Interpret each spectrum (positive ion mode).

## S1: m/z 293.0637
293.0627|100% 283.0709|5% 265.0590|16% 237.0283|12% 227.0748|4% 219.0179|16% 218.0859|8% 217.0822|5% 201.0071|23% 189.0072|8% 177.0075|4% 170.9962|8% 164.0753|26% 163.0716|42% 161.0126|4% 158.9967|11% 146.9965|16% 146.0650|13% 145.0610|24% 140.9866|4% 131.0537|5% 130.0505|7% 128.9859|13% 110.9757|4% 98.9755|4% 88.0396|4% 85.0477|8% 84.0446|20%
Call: Fragments with one fitting formula: 145.0610 C5H9N2O3+, 130.0505 C5H8NO3+, 88.0396 C3H6NO2+, 84.0446 C4H6NO+. Possible markers: 84.0446 (glutamate or glutamine fragment). Eluted at 1.5 min.

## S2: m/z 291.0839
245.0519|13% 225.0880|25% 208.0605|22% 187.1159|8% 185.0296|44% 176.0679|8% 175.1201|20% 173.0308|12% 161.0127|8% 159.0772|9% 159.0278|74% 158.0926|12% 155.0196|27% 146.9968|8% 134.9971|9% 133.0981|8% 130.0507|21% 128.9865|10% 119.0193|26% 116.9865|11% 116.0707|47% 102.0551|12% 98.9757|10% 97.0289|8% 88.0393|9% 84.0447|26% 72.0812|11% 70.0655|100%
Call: Fragments with one fitting formula: 158.0926 C6H12N3O2+, 116.0707 C5H10NO2+, 102.0551 C4H8NO2+, 97.0289 C5H5O2+, 88.0393 C3H6NO2+, 84.0447 C4H6NO+, 72.0812 C4H10N+, 70.0655 C4H8N+. Possible markers: 84.0447 (glutamate or glutamine fragment), 70.0655 (proline immonium). Eluted at 1.4 min.

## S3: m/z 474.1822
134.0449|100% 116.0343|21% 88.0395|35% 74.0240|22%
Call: Fragments with one fitting formula: 116.0343 C4H6NO3+, 88.0395 C3H6NO2+, 74.0240 C2H4NO2+. Eluted at 1.5 min.

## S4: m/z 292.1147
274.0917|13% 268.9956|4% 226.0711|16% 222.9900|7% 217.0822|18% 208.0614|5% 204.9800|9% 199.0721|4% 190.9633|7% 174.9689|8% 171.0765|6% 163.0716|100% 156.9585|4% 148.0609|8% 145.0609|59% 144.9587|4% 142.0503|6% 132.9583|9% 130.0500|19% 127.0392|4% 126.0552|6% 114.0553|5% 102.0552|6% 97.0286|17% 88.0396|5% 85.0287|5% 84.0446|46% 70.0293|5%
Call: Tentative composition C10H18N3O7+. This ion alone may not settle the call. (p = 0.84). Eluted at 1.6 min.
Peaks: 217.0822 C8H13N2O5+ loss of C2H5NO2 | 199.0721 C8H11N2O4+ loss of C2H7NO3 | 171.0765 C7H11N2O3+ | 163.0716 C5H11N2O4+ | 148.0609 C5H10NO4+ | 145.0609 C5H9N2O3+ | 142.0503 C6H8NO3+ | 130.0500 C5H8NO3+ | 127.0392 C6H7O3+ | 126.0552 C6H8NO2+ | 114.0553 C5H8NO2+ | 102.0552 C4H8NO2+ | 97.0286 C5H5O2+ | 88.0396 C3H6NO2+ | 85.0287 C4H5O2+ | 84.0446 C4H6NO+ | 70.0293 C3H4NO+

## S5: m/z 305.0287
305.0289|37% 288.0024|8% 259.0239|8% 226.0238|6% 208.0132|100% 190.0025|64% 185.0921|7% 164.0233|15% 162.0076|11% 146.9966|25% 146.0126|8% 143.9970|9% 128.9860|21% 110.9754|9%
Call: Reads as metal adduct ion. (p = 0.67). Eluted at 1.4 min.

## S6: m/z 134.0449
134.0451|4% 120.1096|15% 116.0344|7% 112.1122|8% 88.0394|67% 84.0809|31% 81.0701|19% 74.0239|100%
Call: Likely Aspartic acid, NC(CC(=O)O)C(=O)O (C4H7NO4, [M+H]+). Class: Carboxylic acids and derivatives. (p = 0.85). Eluted at 1.6 min.
Candidates for C4H7NO4 [M+H]+, with the chance of each: Aspartic acid, NC(CC(=O)O)C(=O)O, p=0.85 | 2-acetyloxy-2-aminoacetic acid, CC(=O)OC(N)C(=O)O, p=0.03 | not listed, p=0.12
Peaks: 134.0451 C4H8NO4+ (precursor) | 116.0344 C4H6NO3+ loss of H2O | 88.0394 C3H6NO2+ loss of CH2O2 | 74.0239 C2H4NO2+ loss of C2H4O2

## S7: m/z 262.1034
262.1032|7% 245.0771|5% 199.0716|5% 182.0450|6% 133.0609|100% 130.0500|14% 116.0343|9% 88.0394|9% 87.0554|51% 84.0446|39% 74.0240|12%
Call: Likely gamma-Glutamylasparagine, NC(=O)CC(NC(=O)CCC(N)C(=O)O)C(=O)O (C9H15N3O6, [M+H]+). Class: Carboxylic acids and derivatives. (p = 0.72). Eluted at 1.6 min.
Candidates for C9H15N3O6 [M+H]+, with the chance of each: gamma-Glutamylasparagine, NC(=O)CC(NC(=O)CCC(N)C(=O)O)C(=O)O, p=0.72 | glu-asn, NC(=O)CC(NC(=O)C(N)CCC(=O)O)C(=O)O, p=0.03 | not listed, p=0.25
Peaks: 262.1032 C9H16N3O6+ (precursor) | 245.0771 C9H13N2O6+ loss of NH3 | 199.0716 C8H11N2O4+ loss of CH5NO2 | 182.0450 C8H8NO4+ loss of CH8N2O2 | 133.0609 C4H9N2O3+ (piece *NC(CC(N)=O)C(=O)O) | 130.0500 C5H8NO3+ (piece *C(=O)CCC(N)C(=O)O) | 116.0343 C4H6NO3+ (piece *C(CC(N)=O)C(=O)O) | 88.0394 C3H6NO2+ | 87.0554 C3H7N2O+ | 84.0446 C4H6NO+ | 74.0240 C2H4NO2+

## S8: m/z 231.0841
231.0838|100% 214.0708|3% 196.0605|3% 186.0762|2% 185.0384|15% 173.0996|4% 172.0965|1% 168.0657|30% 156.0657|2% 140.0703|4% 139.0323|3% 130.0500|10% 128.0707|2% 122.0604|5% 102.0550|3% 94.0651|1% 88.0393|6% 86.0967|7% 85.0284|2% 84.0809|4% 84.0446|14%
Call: Fragments with one fitting formula: 156.0657 C7H10NO3+, 128.0707 C6H10NO2+, 122.0604 C7H8NO+, 102.0550 C4H8NO2+, 88.0393 C3H6NO2+, 84.0809 C5H10N+, 84.0446 C4H6NO+. Possible markers: 84.0446 (glutamate or glutamine fragment). Eluted at 1.4 min.

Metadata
Organism or sample type: Solanum lycopersicum
Acquired on: Q Exactive
This injection: time: 24h; extract: methanol-water (1:1); material: Seedling; method: Scherzo column, positive ESI, Q Exactive
Title: Tomato Endophyte Positive Mode
Repository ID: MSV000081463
